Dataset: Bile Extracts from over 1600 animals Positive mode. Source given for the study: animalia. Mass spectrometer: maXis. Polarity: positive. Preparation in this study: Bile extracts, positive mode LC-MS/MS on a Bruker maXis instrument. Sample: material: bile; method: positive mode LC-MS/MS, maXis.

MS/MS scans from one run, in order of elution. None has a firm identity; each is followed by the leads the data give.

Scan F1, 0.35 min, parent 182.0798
++++ (50-100%): 119.0463,123.0422 [C7H7O2+ loss of C2H5NO],136.0733 [C8H10NO+ tyrosine immonium]
+++ (20-50%): 95.0490 [C6H7O+ (*c1ccc(O)cc1)],118.0645 [C8H8N+ loss of CH2O2 + H2O]
++ (5-20%): 95.0344,107.0435,136.0349,137.0761,147.0388
Identity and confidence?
C9H11NO3, seen as [M+H]+; assigned to Tyrosine, NC(Cc1ccc(O)cc1)C(=O)O. Likely class: Carboxylic acids and derivatives.
Chance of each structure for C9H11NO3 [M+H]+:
  Tyrosine, NC(Cc1ccc(O)cc1)C(=O)O (91%)
  something else (9%)

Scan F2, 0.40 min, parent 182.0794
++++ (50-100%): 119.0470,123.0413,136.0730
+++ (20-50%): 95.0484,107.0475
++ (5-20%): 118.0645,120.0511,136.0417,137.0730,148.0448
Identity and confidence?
Tentative composition C9H12NO3+. A better scan would help confirm this.

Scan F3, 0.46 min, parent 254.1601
++++ (50-100%): 195.1114 [C10H15N2O2+ loss of CH5N3]
+++ (20-50%): 167.1165 [C9H15N2O+ loss of C2H5N3O]
++ (5-20%): 98.0560,125.0688,194.1241,196.1133
+ (0-5%): 136.0564,166.1297,168.1154,237.1290
What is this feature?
[M+H]+ of C11H19N5O2; a weak lead is Verpacamide A, NC(N)=NCCCC1NC(=O)C2CCCN2C1=O or something close to it. Likely class: Carboxylic acids and derivatives.
Chance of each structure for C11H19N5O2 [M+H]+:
  Verpacamide A, NC(N)=NCCCC1NC(=O)C2CCCN2C1=O (58%)
  something else (42%)

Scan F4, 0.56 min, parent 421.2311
++++ (50-100%): 146.9796 [C2H5NaO4P+],221.0551,321.1388 [C12H27NaO6P+],421.2328 [C18H39NaO7P+ precursor]
++ (5-20%): 201.1167,203.0444,222.0594,241.1743 [C12H26NaO3+],245.0965,259.0786
Best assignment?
Tentatively Tri(butoxyethyl)phosphate, CCCCOCCOP(=O)(OCCOCCCC)OCCOCCCC (C18H39O7P, [M+Na]+). Likely class: Organic phosphoric acids and derivatives.
Chance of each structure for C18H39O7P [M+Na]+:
  Tri(butoxyethyl)phosphate, CCCCOCCOP(=O)(OCCOCCCC)OCCOCCCC (65%)
  something else (35%)

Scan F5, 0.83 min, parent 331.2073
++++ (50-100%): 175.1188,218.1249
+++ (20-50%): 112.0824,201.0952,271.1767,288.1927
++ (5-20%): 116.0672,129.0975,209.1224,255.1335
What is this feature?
No formula scored well. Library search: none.

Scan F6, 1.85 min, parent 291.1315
++++ (50-100%): 227.1186,273.1227 [C15H17N2O3+ loss of H2O]
+++ (20-50%): 214.1044 [C10H16NO4+ loss of C5H3N],245.1309,274.1201
++ (5-20%): 156.0822,185.0937 [C13H13O+],186.1125 [C9H16NO3+],187.1155,228.1210
Best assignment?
Likely formula C15H18N2O4 ([M+H]+, ion C15H19N2O4+). A better scan would help confirm this.

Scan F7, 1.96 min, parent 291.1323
++++ (50-100%): 273.1228 [C15H17N2O3+ loss of H2O]
+++ (20-50%): 227.1083,245.1275 [C14H17N2O2+ loss of CH2O2]
++ (5-20%): 186.1018,199.1222 [C13H15N2+ loss of C2H4O4],228.1158,246.1387,274.1241,275.1126,275.1376
Best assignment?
Likely formula C15H18N2O4 ([M+H]+, ion C15H19N2O4+).

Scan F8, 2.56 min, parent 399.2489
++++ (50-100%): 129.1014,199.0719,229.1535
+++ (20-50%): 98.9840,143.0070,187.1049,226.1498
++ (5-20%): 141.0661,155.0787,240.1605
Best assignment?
No formula scored well. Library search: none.

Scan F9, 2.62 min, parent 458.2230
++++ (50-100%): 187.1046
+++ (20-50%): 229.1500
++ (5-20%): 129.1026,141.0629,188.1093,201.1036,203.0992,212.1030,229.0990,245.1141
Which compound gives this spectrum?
Low-mass fragments fit 129.1026 C6H13N2O+. No formula scored well. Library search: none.

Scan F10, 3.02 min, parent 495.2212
++++ (50-100%): 319.1880 [C19H27O4+]
+++ (20-50%): 255.1725 [C18H23O+],259.1678 [C17H23O2+],268.1353,301.1787 [C19H25O3+],399.2318
++ (5-20%): 121.0629 [C8H9O+],283.1655 [C19H23O2+],317.1718 [C19H25O4+],320.1902
Identity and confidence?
Tentative composition C25H35O10+.

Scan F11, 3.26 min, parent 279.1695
++++ (50-100%): 120.0791 [C8H10N+]
++ (5-20%): 103.0510 [C3H7N2O2+],121.0834,149.0219 [C8H5O3+]
+ (0-5%): 124.0873,175.1199,185.1006,253.1645
What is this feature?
[M+H]+ of C15H22N2O3; a weak lead is 2-[[(2S)-2-amino-3-phenylpropanoyl]amino]hexanoic acid, CCCCC(NC(=O)C(N)Cc1ccccc1)C(=O)O or something close to it. Likely class: Carboxylic acids and derivatives.

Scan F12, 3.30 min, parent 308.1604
++++ (50-100%): 120.0789 [C8H10N+],136.0730,164.0695 [C9H10NO2+]
+++ (20-50%): 138.0880
++ (5-20%): 124.0735 [C7H10NO+],137.0769,152.0694 [C8H10NO2+],163.0846 [C9H11N2O+],165.0741,182.0815 [C9H12NO3+]
Which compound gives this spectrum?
Tentative composition C15H22N3O4+.

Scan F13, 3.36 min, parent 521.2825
++++ (50-100%): 215.1404 [C15H19O+],309.2270 [C15H33O6+],327.2403 [C21H31N2O+],345.2552 [C26H33+]
+++ (20-50%): 183.1104 [C9H15N2O2+],269.2018 [C18H25N2+],283.2010,301.2148 [C20H29O2+],311.2000 [C21H27O2+],521.2795 [C27H41N2O8+ precursor]
Best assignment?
[M+H]+ of C27H40N2O8; a weak lead is stanozolol 3' O glucuronide, CC12Cc3c(OC4OC(C(=O)O)C(O)C(O)C4O)n[nH]c3CC1CCC1C2CCC2(C)C1CCC2(C)O or something close to it. A better scan would help confirm this.
Chance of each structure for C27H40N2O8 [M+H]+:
  stanozolol 3' O glucuronide, CC12Cc3c(OC4OC(C(=O)O)C(O)C(O)C4O)n[nH]c3CC1CCC1C2CCC2(C)C1CCC2(C)O (56%)
  something else (44%)

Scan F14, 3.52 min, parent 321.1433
++++ (50-100%): 257.1268 [C15H17N2O2+ loss of CH2O2 + H2O],258.1127 [C15H16NO3+ loss of CH5NO2]
+++ (20-50%): 229.1322 [C14H17N2O+ loss of C2H4O4],230.1156 [C14H16NO2+ loss of C2H5NO3],241.0953 [C14H13N2O2+ loss of C2H8O3],255.1106 [C15H15N2O2+ loss of CH6O3],256.0975 [C15H14NO3+ loss of CH7NO2],304.1139 [C16H18NO5+ loss of NH3]
++ (5-20%): 164.0700 [C9H10NO2+],228.1017 [C14H14NO2+ loss of C2H7NO3]
Which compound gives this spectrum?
Likely formula C16H20N2O5 ([M+H]+, ion C16H21N2O5+).

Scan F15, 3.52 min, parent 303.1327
++++ (50-100%): 229.1316 [C14H17N2O+ loss of C2H2O3],255.1113 [C15H15N2O2+ loss of CH4O2],256.0977,257.1272 [C15H17N2O2+ loss of CH2O2],258.1112 [C15H16NO3+ loss of CH3NO]
+++ (20-50%): 162.0543 [C9H8NO2+],212.0997,227.1176 [C14H15N2O+ loss of C2H4O3],228.0981,240.0918
Best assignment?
Likely formula C16H18N2O4 ([M+H]+, ion C16H19N2O4+).

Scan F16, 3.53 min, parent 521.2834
++++ (50-100%): 345.2522 [C21H33N2O2+],521.2871 [C27H41N2O8+ precursor]
++ (5-20%): 120.0801 [C8H10N+],129.1022 [C6H13N2O+],343.2375,346.2556,519.2660
+ (0-5%): 157.0972 [C7H13N2O2+],329.2093 [C21H29O3+],344.2409
What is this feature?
[M+H]+ of C27H40N2O8; a weak lead is stanozolol 3' O glucuronide, CC12Cc3c(OC4OC(C(=O)O)C(O)C(O)C4O)n[nH]c3CC1CCC1C2CCC2(C)C1CCC2(C)O or something close to it.
Chance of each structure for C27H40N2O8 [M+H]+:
  stanozolol 3' O glucuronide, CC12Cc3c(OC4OC(C(=O)O)C(O)C(O)C4O)n[nH]c3CC1CCC1C2CCC2(C)C1CCC2(C)O (59%)
  something else (41%)

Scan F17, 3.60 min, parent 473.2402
++++ (50-100%): 215.1379 [C10H19N2O3+]
+++ (20-50%): 120.0796 [C8H10N+]
++ (5-20%): 169.1339 [C9H17N2O+],173.1274 [C8H17N2O2+],212.1134,216.1438,226.1166 [C10H16N3O3+],229.1541 [C11H21N2O3+],231.1138 [C18H15+],244.1129
Which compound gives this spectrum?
Likely formula C24H32N4O6 ([M+H]+, ion C24H33N4O6+). A better scan would help confirm this.
Chance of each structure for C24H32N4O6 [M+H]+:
  CC(C)C(NC(=O)C1CCCN1C(=O)C(Cc1ccccc1)NC(=O)C1CCC(=O)N1)C(=O)O (in silico) (14%)
  something else (86%)

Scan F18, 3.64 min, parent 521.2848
++++ (50-100%): 345.2526 [C21H33N2O2+],521.2844 [C27H41N2O8+ precursor]
++ (5-20%): 330.2376,343.2380,346.2557
+ (0-5%): 295.2043 [C21H27O+],309.2301 [C21H29N2+],312.2337,327.2406 [C21H31N2O+],519.2687
What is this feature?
[M+H]+ of C27H40N2O8; probably stanozolol 3' O glucuronide, CC12Cc3c(OC4OC(C(=O)O)C(O)C(O)C4O)n[nH]c3CC1CCC1C2CCC2(C)C1CCC2(C)O or a near isomer.
Chance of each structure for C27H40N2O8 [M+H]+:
  stanozolol 3' O glucuronide, CC12Cc3c(OC4OC(C(=O)O)C(O)C(O)C4O)n[nH]c3CC1CCC1C2CCC2(C)C1CCC2(C)O (78%)
  something else (22%)

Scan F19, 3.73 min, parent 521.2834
++++ (50-100%): 521.2836 [C27H41N2O8+ precursor]
+++ (20-50%): 345.2513 [C21H33N2O2+]
++ (5-20%): 346.2544
+ (0-5%): 347.2574
Annotation?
[M+H]+ of C27H40N2O8; probably stanozolol 3' O glucuronide, CC12Cc3c(OC4OC(C(=O)O)C(O)C(O)C4O)n[nH]c3CC1CCC1C2CCC2(C)C1CCC2(C)O or a near isomer. Likely class: Steroids and steroid derivatives.
Chance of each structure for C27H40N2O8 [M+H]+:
  stanozolol 3' O glucuronide, CC12Cc3c(OC4OC(C(=O)O)C(O)C(O)C4O)n[nH]c3CC1CCC1C2CCC2(C)C1CCC2(C)O (78%)
  something else (22%)

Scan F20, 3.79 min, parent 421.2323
++++ (50-100%): 146.9781,221.0536 [C6H15NaO5P+],321.1434 [C12H27NaO6P+],421.2295 [C18H39NaO7P+ precursor]
+++ (20-50%): 120.0773
++ (5-20%): 129.0999,130.0639,203.0445,257.1328,365.1772
Best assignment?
Tentatively Tri(butoxyethyl)phosphate, CCCCOCCOP(=O)(OCCOCCCC)OCCOCCCC (C18H39O7P, [M+Na]+). Likely class: Organic phosphoric acids and derivatives.
Chance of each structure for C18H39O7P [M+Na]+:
  Tri(butoxyethyl)phosphate, CCCCOCCOP(=O)(OCCOCCCC)OCCOCCCC (63%)
  something else (37%)

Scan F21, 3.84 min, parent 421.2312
++++ (50-100%): 146.9817,321.1416 [C12H27NaO6P+],421.2305 [C18H39NaO7P+ precursor]
+++ (20-50%): 221.0561
++ (5-20%): 120.0743,163.0848,164.0688,174.0559,203.0393,322.1473
What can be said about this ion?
Tentatively Tri(butoxyethyl)phosphate, CCCCOCCOP(=O)(OCCOCCCC)OCCOCCCC (C18H39O7P, [M+Na]+). Likely class: Organic phosphoric acids and derivatives.
Chance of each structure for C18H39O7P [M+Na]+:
  Tri(butoxyethyl)phosphate, CCCCOCCOP(=O)(OCCOCCCC)OCCOCCCC (63%)
  something else (37%)

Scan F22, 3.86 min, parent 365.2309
++++ (50-100%): 147.1152 [C11H15+],149.1296,161.0963 [C11H13O+],175.1109 [C12H15O+],225.1618,243.1723 [C17H23O+],269.1866 [C19H25O+ loss of C2H8O4],299.1972 [C20H27O2+ loss of CH6O3],311.1966 [C21H27O2+ loss of 3 H2O],329.2092 [C21H29O3+ loss of 2 H2O]
Best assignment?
[M+H]+ of C21H32O5; a weak lead is Tetrahydrocortisone, CC12CCC(O)CC1CCC1C2C(=O)CC2(C)C1CCC2(O)C(=O)CO or something close to it. Likely class: Steroids and steroid derivatives.
Chance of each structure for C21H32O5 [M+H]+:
  Tetrahydrocortisone, CC12CCC(O)CC1CCC1C2C(=O)CC2(C)C1CCC2(O)C(=O)CO (33%)
  3a,11b,21-Trihydroxy-20-oxo-5b-pregnan-18-al, CC12CCC(O)CC1CCC1C2C(O)CC2(C=O)C(C(=O)CO)CCC12 (13%)
  CC12C(=O)CC(O)CC1CCC1C2CCC2(C)C1CCC2(O)C(=O)CO (10%)
  something else (44%)

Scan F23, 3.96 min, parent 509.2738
++++ (50-100%): 333.2393 [C21H33O3+]
+++ (20-50%): 149.1315 [C11H17+],159.1167 [C12H15+],199.0232 [C8H7O6+],253.1939 [C19H25+],255.2051,279.2082 [C21H27+],297.2174 [C21H29O+],315.2300 [C21H31O2+],335.2387 [C17H35O6+]
Annotation?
Tentative composition C27H41O9+.

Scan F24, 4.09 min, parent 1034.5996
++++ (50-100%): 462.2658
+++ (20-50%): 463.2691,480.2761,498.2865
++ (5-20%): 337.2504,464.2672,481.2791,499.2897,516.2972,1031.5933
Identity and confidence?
Tentative composition C46H92N5O16S2+. Another ion of the same compound would help confirm this.

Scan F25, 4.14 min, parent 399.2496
++++ (50-100%): 199.0715 [C6H16O5P+]
+++ (20-50%): 98.9812,143.0059
++ (5-20%): 98.0547,124.9992 [C2H6O4P+],145.0983,146.1023,215.1405 [C15H19O+],255.1766,299.1613 [C12H28O6P+]
Which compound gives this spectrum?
Tentatively Tri(butoxyethyl)phosphate, CCCCOCCOP(=O)(OCCOCCCC)OCCOCCCC (C18H39O7P, [M+H]+). Likely class: Organic phosphoric acids and derivatives.
Chance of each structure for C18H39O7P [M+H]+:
  Tri(butoxyethyl)phosphate, CCCCOCCOP(=O)(OCCOCCCC)OCCOCCCC (72%)
  tris[1-(2-methylpropoxy)ethyl] phosphate, CC(C)COC(C)OP(=O)(OC(C)OCC(C)C)OC(C)OCC(C)C (11%)
  something else (17%)

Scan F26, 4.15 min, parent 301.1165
++++ (50-100%): 226.0713,227.1167 [C14H15N2O+ loss of C2H2O3],241.0956 [C14H13N2O2+ loss of C2H4O2],255.1108 [C15H15N2O2+ loss of CH2O2]
+++ (20-50%): 212.0960,213.1010 [C13H13N2O+ loss of C3H4O3],227.0811 [C13H11N2O2+ loss of C3H6O2],240.0882
++ (5-20%): 198.0799,242.0992
Identity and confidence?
Likely formula C16H16N2O4 ([M+H]+, ion C16H17N2O4+).

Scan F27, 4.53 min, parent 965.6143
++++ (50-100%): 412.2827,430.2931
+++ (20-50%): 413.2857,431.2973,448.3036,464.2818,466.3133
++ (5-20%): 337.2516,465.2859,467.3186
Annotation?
Tentative composition C54H93O10S2+. Another ion of the same compound would help confirm this.

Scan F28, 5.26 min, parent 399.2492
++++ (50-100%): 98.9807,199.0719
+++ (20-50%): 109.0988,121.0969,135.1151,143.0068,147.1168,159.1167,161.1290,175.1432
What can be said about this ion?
Tentative composition C18H40O7P+. A better scan would help confirm this.

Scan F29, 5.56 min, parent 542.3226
++++ (50-100%): 184.0713 [C5H15NO4P+]
+++ (20-50%): 104.1050 [C5H14NO+]
++ (5-20%): 124.9994 [C2H6O4P+],146.9797,185.0751,481.2303
+ (0-5%): 335.2589,459.3434,482.2339,542.3299
Best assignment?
Probably LPC 20:5, C28H48NO7P, as [M+H]+.

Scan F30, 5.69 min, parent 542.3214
++++ (50-100%): 184.0720
++ (5-20%): 146.9805 [C2H5NaO4P+],337.2724 [C21H37O3+],483.2484 [C23H41NaO7P+ loss of C3H9N]
+ (0-5%): 124.9988,185.0756,338.2743
What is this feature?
Tentative composition C26H50NNaO7P+. Likely class: Glycerophospholipids.
